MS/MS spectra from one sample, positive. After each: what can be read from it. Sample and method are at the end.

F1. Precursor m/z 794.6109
125.0010 (11, C2H6O4P+), 156.9978 (4), 160.9974 (4), 184.0750 (100), 186.0761 (7, C8H12NO4+), 193.0803 (5), 194.9322 (5), 347.0650 (4), 392.2357 (4), 393.2444 (4, C26H33O3+), 432.3354 (5), 464.7730 (5), 509.3298 (5), 539.4103 (4), 540.9864 (4), 555.4255 (6), 602.4558 (4, C33H65NO6P+ (loss of C13H20O)), 733.5117 (5), 737.7233 (4), 791.3857 (6), 791.5775 (6), 792.5858 (4)
Interpretation: A weak lead: PC O-38:5, C46H84NO7P, [M+H]+. A better scan would help confirm this. It comes off at 10.3 min.

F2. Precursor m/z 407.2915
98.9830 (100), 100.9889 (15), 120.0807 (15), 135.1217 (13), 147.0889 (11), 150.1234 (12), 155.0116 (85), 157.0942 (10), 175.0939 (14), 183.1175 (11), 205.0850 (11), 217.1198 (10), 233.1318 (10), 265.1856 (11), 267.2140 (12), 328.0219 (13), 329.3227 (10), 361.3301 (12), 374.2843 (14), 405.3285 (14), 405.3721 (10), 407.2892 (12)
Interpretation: Fragments with one fitting formula: 150.1234 C5H16N3O2+, 120.0807 C8H10N+. Possible markers: 120.0807 (phenylalanine immonium). No formula scored well. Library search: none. It comes off at 8.7 min.

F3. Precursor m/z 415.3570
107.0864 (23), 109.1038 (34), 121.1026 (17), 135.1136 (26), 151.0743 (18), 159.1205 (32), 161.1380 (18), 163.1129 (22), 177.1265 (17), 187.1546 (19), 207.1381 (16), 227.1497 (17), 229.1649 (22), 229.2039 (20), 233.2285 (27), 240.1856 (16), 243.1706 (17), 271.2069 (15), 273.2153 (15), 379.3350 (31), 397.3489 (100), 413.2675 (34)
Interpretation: Precursor loses H2O to 397.3489, 2 H2O to 379.3350. Fragments with one fitting formula: 163.1129 C11H15O+, 121.1026 C9H13+, 107.0864 C8H11+. No formula scored well. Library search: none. It comes off at 8.4 min.

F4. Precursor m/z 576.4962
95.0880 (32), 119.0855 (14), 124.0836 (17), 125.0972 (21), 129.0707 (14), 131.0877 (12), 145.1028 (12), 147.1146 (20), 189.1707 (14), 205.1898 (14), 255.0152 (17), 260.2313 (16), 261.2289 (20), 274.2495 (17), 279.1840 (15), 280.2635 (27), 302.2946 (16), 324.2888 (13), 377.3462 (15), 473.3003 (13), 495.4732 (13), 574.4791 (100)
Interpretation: Tentative composition C36H66NO4+. It comes off at 9.2 min.

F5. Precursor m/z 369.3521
95.0851 (46, C7H11+), 105.0710 (24, C8H9+), 109.0996 (74), 119.0896 (46), 121.1020 (67, C9H13+), 123.1158 (66, C9H15+), 133.1009 (55, C10H13+), 135.1171 (67, C10H15+), 147.1176 (100, C11H15+), 149.1328 (27, C11H17+), 159.1185 (23), 161.1321 (26, C12H17+), 173.1324 (29, C13H17+ (loss of C14H28)), 175.1490 (87, C13H19+ (loss of C14H26)), 189.1651 (27, C14H21+ (loss of C13H24)), 201.1610 (22), 215.1747 (27), 221.2252 (25, C16H29+ (loss of C11H16)), 233.2250 (28, C17H29+ (loss of C10H16)), 257.2302 (23), 259.2365 (28), 261.2548 (19)
Interpretation: Tentatively 5beta-cholestane-3alpha,7alpha-diol, CC(C)CCCC(C)C1CCC2C3C(O)CC4CC(O)CCC4(C)C3CCC12C or a related isomer (C27H48O2, [M+H-2H2O]+). Likely class: Steroids and steroid derivatives. It comes off at 9.6 min.
Structure candidates for C27H48O2 [M+H-2H2O]+, most likely first: 5-beta-cholestan-3-beta,6-beta-diol, CC(C)CCCC(C)C1CCC2C3CC(O)C4CC(O)CCC4(C)C3CCC12C (0.13); CC(C)CCCC(C)C1CCC2C3CCC4CC(O)CC(O)C4(C)C3CCC12C (0.06); 5beta-cholestane-3alpha,7alpha-diol, CC(C)CCCC(C)C1CCC2C3C(O)CC4CC(O)CCC4(C)C3CCC12C (0.05); 5alpha-Hydroxycholesterol, CC(C)CCCC(C)C1CCC2C3CCC4(O)CC(O)CCC4(C)C3CCC12C (0.05); none of these (0.71)

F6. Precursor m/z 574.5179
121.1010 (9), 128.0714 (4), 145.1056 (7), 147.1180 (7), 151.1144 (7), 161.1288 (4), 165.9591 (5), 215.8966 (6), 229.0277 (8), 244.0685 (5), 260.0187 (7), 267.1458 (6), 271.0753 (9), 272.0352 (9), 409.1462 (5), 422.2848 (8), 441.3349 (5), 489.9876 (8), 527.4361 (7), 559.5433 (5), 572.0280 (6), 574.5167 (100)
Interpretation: Tentative composition C35H69NNaO3+. This ion alone may not settle the call. It comes off at 10.1 min.

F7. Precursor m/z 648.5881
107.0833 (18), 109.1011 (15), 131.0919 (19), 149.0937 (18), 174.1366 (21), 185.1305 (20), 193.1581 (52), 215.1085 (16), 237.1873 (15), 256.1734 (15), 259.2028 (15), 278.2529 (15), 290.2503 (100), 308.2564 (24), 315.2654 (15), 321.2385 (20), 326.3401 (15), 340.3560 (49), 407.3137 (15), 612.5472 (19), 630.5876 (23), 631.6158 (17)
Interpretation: Fragments with one fitting formula: 109.1011 C8H13+. No formula scored well. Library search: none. It comes off at 9.2 min.

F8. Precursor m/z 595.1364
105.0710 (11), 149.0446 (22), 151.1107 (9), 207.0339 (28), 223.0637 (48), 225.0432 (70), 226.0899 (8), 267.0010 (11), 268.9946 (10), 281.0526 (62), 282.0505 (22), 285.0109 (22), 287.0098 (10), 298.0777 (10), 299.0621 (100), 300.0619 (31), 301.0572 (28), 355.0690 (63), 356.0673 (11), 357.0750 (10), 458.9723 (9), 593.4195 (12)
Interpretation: Fragments with one fitting formula: 105.0710 C8H9+. No formula scored well. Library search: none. It comes off at 8.9 min.

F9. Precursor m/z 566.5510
109.1036 (9), 115.9635 (23), 177.1629 (10, C13H21+), 196.9946 (9), 233.9551 (8), 235.8844 (10), 236.9754 (11), 280.2920 (15), 281.3060 (8), 283.2614 (14, C18H35O2+), 284.8124 (7), 290.2971 (9), 292.3001 (100, C20H38N+), 292.3630 (9), 293.3058 (30), 310.3088 (13, C20H40NO+), 311.0491 (9), 363.1786 (12), 365.2029 (8), 375.2366 (8), 396.2229 (10), 501.0182 (8)
Interpretation: Tentative composition C36H72NO3+. It comes off at 10.5 min.

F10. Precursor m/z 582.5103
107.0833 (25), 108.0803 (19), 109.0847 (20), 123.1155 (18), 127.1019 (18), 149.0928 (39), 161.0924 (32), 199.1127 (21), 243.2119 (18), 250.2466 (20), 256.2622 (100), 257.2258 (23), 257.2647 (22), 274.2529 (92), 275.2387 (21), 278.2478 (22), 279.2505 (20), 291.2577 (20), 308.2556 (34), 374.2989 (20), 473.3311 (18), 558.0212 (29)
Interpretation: Tentative composition C35H68NO5+. Much of the strong signal is not assigned to this ion. It comes off at 8.8 min.

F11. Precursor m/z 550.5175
95.0864 (6, C7H11+), 107.0861 (10, C8H11+), 109.1012 (7, C8H13+), 155.0811 (5), 161.9850 (6), 171.1181 (5, C13H15+), 217.1015 (8), 226.2168 (5, C14H28NO+), 228.9841 (7), 236.2398 (8), 256.2662 (13), 265.2690 (12), 267.2794 (6), 276.2711 (100, C19H34N+), 277.2731 (21), 278.2759 (6), 279.2887 (8), 294.2765 (23), 295.2803 (13), 296.2831 (12), 467.2213 (7), 548.4128 (7)
Interpretation: Probably Cer 35:2;O2, C35H67NO3, as [M+H]+. It comes off at 9.7 min.

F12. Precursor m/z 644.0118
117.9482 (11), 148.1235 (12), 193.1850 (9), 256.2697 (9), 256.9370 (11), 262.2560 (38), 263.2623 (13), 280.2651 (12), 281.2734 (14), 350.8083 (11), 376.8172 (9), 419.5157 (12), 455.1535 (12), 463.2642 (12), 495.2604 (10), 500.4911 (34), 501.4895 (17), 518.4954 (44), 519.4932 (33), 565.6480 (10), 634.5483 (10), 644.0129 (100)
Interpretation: No formula scored well. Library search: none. It comes off at 12.4 min.

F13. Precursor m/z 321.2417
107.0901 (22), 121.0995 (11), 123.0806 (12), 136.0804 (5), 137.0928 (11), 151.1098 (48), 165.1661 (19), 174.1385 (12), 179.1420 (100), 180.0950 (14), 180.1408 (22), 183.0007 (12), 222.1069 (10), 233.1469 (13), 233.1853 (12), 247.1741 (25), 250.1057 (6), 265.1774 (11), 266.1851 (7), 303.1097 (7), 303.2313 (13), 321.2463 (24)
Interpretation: Ion C20H33O3+, likely [M+H]+ of C20H32O3; structure open. Much of the strong signal is not assigned to this ion. It comes off at 9.5 min.

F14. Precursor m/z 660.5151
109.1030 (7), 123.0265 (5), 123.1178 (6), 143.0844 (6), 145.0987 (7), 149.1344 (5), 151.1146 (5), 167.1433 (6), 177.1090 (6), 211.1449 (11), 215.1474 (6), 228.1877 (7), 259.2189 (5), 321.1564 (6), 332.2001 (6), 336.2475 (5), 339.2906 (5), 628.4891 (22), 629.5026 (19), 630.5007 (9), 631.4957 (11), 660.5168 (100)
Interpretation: Precursor loses CH4O to 628.4891. Fragments with one fitting formula: 123.1178 C9H15+. No formula scored well. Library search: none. It comes off at 8.9 min.

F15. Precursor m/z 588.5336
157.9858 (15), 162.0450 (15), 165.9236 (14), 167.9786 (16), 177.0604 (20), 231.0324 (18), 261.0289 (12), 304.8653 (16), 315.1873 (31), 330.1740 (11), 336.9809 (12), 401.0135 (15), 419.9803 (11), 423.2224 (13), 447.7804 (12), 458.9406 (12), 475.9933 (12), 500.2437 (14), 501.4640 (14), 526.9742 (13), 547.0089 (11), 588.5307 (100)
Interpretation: Tentative composition C36H71NNaO3+. This ion alone may not settle the call. It comes off at 10.5 min.

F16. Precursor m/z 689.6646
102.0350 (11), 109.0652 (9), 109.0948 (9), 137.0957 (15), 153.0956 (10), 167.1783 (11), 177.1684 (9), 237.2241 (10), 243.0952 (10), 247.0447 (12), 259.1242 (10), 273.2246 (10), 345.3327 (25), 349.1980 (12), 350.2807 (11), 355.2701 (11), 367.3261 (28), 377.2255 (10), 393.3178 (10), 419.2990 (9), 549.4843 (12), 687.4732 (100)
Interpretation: Fragments with one fitting formula: 167.1783 C12H23+, 102.0350 C7H4N+. No formula scored well. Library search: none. It comes off at 8.3 min.

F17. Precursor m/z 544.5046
124.0830 (9), 133.1005 (12, C10H13+), 147.0817 (8, C10H11O+), 183.0629 (8), 183.9173 (6), 212.9468 (10), 220.2036 (7), 227.1740 (8), 250.9938 (5), 262.2217 (12), 262.2516 (100, C18H32N+), 263.2543 (23), 266.2481 (6, C17H32NO+), 267.0068 (9), 269.1351 (5), 274.2547 (9, C19H32N+), 280.2559 (15), 280.2888 (11), 288.2650 (9), 290.2798 (6), 319.1035 (8), 474.3987 (6)
Interpretation: Probably Cer 36:3;O2, C36H67NO3, as [M+H-H2O]+. It comes off at 9.6 min.

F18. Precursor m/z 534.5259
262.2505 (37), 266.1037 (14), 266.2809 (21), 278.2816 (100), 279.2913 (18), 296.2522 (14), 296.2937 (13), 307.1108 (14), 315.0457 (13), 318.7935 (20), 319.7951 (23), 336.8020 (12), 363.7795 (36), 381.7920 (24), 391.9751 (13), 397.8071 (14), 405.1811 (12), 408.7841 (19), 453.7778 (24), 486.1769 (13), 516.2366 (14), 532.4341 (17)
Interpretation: Tentative composition C35H68NO2+. Much of the strong signal is not assigned to this ion. It comes off at 10.1 min.

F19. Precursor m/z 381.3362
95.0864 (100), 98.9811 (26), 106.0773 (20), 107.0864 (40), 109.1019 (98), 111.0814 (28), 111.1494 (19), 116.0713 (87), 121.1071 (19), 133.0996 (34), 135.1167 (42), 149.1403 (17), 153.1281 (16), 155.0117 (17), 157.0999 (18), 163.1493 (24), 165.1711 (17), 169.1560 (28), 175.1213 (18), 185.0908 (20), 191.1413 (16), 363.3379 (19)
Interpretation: Tentative composition C24H45O3+. Much of the strong signal is not assigned to this ion. It comes off at 8.0 min.

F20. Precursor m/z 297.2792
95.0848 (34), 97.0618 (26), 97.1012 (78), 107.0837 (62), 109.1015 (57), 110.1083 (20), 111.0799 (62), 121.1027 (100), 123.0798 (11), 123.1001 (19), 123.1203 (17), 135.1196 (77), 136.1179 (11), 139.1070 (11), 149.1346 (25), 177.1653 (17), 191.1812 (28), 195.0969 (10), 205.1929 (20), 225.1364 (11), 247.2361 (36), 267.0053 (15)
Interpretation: Fragments with one fitting formula: 109.1015 C8H13+, 97.1012 C7H13+. No formula scored well. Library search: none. It comes off at 8.7 min.

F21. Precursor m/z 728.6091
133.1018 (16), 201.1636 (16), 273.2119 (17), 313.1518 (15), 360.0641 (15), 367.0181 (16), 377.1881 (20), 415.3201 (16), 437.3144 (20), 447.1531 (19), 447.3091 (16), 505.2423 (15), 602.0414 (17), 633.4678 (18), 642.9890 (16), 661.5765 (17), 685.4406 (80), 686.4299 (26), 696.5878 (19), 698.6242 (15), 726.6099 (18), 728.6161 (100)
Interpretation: Precursor loses CH4O to 696.5878. Fragments with one fitting formula: 133.1018 C10H13+. No formula scored well. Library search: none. It comes off at 10.6 min.

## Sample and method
Organism or sample type: Oculina patagonica
Acquired on: maXis
Sample: treatment: infected with both Vibrio species; method: C18 reversed phase, ESI positive, maXis Q-TOF; setting: 28 °C; material: coral tissue
Project: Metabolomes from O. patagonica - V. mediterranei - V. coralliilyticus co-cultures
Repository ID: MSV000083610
